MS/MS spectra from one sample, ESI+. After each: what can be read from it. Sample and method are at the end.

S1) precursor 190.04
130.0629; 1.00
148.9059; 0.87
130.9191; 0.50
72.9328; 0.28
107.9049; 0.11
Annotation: Likely inorganic or metal-containing ion. A better scan would help confirm this. Retention time: 560 s.

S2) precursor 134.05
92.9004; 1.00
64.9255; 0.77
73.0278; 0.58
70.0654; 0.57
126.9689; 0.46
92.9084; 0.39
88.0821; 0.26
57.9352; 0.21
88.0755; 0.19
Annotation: Likely inorganic or metal-containing ion. A better scan would help confirm this. Retention time: 560 s.

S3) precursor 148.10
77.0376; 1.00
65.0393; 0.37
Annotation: Likely inorganic or metal-containing ion. A better scan would help confirm this. Retention time: 560 s.

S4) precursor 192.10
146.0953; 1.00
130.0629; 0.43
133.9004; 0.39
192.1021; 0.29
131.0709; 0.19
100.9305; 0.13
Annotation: Likely inorganic or metal-containing ion. A better scan would help confirm this. Retention time: 560 s.

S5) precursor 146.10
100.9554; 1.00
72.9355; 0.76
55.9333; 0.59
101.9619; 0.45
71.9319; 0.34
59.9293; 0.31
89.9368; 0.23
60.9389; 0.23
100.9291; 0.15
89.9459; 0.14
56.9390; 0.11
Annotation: Likely inorganic or metal-containing ion. The spectrum may be mixed. Retention time: 561 s.

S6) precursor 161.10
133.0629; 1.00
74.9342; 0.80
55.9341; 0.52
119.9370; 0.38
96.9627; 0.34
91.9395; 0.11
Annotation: Likely inorganic or metal-containing ion. Retention time: 561 s.

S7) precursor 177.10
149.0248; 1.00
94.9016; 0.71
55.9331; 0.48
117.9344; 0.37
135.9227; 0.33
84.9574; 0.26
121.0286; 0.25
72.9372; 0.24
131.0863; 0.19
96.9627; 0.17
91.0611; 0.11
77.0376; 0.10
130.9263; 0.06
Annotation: Likely inorganic or metal-containing ion. A better scan would help confirm this. Retention time: 561 s.

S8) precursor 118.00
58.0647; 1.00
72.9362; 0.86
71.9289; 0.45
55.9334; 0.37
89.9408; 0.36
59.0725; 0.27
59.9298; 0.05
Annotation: Likely inorganic or metal-containing ion. Retention time: 561 s.

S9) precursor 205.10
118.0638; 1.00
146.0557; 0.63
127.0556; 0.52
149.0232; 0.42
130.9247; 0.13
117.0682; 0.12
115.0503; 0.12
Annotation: Low-mass fragments fit 115.0503 C4H7N2O2+. No formula scored well. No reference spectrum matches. The spectrum may be mixed. Retention time: 561 s.

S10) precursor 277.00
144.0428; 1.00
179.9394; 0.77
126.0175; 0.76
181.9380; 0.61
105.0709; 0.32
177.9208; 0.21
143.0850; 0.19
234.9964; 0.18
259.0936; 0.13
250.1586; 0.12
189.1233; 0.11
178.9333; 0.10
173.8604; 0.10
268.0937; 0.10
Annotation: Likely inorganic or metal-containing ion. A better scan would help confirm this. Retention time: 561 s.

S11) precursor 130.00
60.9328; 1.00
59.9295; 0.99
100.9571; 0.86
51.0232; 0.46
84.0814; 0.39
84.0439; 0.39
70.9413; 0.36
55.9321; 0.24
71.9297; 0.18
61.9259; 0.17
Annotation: Likely inorganic or metal-containing ion. Retention time: 561 s.

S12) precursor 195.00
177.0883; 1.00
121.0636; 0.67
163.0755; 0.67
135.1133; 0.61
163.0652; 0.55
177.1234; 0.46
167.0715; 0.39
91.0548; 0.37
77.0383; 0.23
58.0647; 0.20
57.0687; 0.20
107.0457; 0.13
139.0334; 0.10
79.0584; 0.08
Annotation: No formula scored well. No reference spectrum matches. Retention time: 561 s.

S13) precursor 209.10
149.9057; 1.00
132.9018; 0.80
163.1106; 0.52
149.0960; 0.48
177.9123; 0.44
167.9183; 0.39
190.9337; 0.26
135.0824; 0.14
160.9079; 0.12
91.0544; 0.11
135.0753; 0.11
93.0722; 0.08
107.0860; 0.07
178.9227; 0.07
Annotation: Likely inorganic or metal-containing ion. Retention time: 562 s.

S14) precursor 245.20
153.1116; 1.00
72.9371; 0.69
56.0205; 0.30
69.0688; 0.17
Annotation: Likely inorganic or metal-containing ion. A better scan would help confirm this. Retention time: 562 s.

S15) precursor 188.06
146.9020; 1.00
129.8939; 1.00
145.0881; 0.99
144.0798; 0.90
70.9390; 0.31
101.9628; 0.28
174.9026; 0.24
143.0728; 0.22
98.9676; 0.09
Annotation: Likely inorganic or metal-containing ion. A better scan would help confirm this. Retention time: 562 s.

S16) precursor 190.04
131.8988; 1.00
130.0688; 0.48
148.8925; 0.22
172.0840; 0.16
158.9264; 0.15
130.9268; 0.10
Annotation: Likely inorganic or metal-containing ion. A better scan would help confirm this. Retention time: 563 s.

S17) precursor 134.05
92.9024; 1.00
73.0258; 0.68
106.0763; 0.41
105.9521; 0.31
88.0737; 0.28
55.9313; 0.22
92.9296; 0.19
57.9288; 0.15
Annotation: Likely inorganic or metal-containing ion. A better scan would help confirm this. Retention time: 563 s.

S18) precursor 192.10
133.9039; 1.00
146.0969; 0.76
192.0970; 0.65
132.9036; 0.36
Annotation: Likely inorganic or metal-containing ion. A better scan would help confirm this. Retention time: 563 s.

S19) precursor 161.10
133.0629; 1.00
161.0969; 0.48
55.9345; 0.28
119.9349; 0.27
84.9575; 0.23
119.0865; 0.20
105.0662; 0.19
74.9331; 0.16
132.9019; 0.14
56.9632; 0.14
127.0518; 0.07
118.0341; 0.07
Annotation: Likely inorganic or metal-containing ion. A better scan would help confirm this. Retention time: 563 s.

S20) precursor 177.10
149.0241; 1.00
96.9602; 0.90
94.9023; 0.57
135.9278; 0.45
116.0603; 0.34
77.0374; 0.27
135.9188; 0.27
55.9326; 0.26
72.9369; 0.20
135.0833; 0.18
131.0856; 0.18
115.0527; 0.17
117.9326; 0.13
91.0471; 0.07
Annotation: Likely inorganic or metal-containing ion. A better scan would help confirm this. Retention time: 563 s.

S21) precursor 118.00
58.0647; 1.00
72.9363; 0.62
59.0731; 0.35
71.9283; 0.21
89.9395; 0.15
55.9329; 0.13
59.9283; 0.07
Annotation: Likely inorganic or metal-containing ion. Retention time: 564 s.

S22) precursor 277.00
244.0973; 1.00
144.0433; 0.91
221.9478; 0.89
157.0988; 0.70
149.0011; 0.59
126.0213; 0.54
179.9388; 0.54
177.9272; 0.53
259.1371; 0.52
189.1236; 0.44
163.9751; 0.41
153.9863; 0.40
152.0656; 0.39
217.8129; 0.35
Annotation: Likely inorganic or metal-containing ion. A better scan would help confirm this. Retention time: 564 s.

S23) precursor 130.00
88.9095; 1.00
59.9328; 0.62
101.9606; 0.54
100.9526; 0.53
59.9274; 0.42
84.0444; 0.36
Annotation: Likely inorganic or metal-containing ion. A better scan would help confirm this. Retention time: 564 s.

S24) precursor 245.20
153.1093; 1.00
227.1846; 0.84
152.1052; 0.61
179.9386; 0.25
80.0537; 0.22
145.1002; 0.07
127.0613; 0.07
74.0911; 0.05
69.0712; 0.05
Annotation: Likely inorganic or metal-containing ion. A better scan would help confirm this. Retention time: 564 s.

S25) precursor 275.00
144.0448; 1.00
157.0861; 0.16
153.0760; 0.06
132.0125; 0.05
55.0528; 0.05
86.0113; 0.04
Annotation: No formula scored well. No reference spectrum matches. Retention time: 564 s.

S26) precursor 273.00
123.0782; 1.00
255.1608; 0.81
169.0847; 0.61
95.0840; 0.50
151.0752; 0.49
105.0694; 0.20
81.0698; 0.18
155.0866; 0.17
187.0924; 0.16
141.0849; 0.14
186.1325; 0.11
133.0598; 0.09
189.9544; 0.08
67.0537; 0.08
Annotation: Likely inorganic or metal-containing ion. A better scan would help confirm this. The spectrum may be mixed. Retention time: 565 s.

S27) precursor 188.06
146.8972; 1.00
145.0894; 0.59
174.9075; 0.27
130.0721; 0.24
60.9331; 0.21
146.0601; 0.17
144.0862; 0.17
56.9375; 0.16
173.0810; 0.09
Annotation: Likely inorganic or metal-containing ion. A better scan would help confirm this. Retention time: 565 s.

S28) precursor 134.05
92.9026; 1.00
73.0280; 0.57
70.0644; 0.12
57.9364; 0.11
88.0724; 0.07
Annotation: Likely inorganic or metal-containing ion. A better scan would help confirm this. Retention time: 565 s.

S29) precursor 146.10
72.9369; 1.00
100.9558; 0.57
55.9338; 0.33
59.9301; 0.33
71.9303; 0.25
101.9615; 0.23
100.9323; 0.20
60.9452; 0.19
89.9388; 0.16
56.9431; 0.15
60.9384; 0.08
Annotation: Likely inorganic or metal-containing ion. Retention time: 566 s.

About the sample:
Species: Mus musculus
Instrument: ABI Sciex 5600 TripleTOF
Preparation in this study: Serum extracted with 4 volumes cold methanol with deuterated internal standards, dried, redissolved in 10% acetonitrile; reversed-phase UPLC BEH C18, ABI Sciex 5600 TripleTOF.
Treatment: none (chow diet)
Material: serum
Genotype: Ahr knockout (Ahr-/-)
This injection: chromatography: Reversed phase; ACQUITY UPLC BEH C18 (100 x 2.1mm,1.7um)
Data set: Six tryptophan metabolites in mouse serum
